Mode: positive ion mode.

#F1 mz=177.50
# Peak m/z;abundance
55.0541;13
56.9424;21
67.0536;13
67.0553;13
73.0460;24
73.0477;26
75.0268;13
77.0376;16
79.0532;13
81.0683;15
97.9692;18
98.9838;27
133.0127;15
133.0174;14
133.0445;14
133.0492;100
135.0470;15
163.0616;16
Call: Formula: undetermined. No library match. Retention 12.4 min.

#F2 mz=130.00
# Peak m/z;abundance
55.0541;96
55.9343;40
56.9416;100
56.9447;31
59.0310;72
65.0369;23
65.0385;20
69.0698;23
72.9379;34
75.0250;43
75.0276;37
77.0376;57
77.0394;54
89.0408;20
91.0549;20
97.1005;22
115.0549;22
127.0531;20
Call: Formula: undetermined. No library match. Retention 12.4 min.

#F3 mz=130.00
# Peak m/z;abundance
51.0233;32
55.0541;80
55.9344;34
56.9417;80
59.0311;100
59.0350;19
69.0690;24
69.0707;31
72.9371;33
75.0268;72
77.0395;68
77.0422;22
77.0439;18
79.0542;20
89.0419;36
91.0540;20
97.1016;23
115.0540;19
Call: Formula: undetermined. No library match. Retention 12.4 min.

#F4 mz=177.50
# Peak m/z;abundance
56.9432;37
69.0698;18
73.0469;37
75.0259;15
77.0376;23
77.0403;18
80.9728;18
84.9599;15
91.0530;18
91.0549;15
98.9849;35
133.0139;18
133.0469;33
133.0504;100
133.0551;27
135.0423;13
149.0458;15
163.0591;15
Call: Formula: undetermined. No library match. Retention 12.4 min.

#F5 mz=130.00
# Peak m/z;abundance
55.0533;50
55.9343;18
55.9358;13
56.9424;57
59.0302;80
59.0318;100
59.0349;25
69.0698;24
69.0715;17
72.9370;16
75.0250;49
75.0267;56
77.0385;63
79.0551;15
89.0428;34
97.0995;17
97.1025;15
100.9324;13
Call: Formula: undetermined. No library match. Retention 12.4 min.

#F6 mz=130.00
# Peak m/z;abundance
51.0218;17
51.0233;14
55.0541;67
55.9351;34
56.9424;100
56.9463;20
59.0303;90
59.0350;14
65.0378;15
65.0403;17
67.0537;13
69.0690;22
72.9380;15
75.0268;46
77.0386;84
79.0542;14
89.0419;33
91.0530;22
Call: Formula: undetermined. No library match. Retention 12.4 min.

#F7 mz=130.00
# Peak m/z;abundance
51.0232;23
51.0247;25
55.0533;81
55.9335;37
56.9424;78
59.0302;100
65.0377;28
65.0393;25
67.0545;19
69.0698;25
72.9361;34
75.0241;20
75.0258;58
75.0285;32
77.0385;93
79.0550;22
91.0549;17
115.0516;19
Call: Formula: undetermined. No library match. Retention 12.4 min.

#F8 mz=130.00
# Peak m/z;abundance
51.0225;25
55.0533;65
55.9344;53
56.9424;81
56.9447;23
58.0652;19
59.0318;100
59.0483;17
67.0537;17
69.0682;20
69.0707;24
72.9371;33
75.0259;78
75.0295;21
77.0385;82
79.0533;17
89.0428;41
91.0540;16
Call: Formula: undetermined. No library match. Retention 12.4 min.

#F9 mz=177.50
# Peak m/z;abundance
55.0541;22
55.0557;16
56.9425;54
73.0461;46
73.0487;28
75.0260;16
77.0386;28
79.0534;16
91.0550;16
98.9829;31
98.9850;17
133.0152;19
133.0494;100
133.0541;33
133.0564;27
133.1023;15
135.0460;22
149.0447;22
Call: Formula: undetermined. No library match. Retention 12.4 min.

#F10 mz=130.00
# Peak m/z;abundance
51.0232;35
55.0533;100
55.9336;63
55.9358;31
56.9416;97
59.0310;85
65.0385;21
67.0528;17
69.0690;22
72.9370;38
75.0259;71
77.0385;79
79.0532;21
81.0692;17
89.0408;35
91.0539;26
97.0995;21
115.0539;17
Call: Formula: undetermined. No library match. Retention 12.4 min.

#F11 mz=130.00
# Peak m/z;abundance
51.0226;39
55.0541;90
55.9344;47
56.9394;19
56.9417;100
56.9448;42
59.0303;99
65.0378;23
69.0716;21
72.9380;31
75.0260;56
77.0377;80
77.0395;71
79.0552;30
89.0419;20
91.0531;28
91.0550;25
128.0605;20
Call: Formula: undetermined. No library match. Retention 12.4 min.

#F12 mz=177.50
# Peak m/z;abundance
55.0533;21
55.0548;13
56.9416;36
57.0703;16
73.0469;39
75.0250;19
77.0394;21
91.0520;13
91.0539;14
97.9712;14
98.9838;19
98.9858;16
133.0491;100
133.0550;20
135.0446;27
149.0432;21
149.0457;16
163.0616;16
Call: Formula: undetermined. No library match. Retention 12.4 min.

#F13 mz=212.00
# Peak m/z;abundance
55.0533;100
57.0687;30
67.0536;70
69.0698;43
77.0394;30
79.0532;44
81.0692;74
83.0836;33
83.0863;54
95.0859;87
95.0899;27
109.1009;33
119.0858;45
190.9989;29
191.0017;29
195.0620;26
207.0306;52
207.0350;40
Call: Formula: undetermined. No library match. Retention 12.4 min.

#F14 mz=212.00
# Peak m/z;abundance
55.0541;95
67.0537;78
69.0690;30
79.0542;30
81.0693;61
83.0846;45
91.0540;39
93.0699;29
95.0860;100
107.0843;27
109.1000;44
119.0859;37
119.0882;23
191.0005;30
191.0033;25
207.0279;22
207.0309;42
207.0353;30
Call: Formula: undetermined. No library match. Retention 12.4 min.

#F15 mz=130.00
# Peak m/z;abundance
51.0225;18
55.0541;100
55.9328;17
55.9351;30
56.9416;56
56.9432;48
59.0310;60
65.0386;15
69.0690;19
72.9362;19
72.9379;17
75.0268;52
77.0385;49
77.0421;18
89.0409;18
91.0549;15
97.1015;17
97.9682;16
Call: Formula: undetermined. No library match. Retention 12.4 min.

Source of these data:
Run type: blank
Method: in-house method, reversed-phase LC-HRMS
Accession: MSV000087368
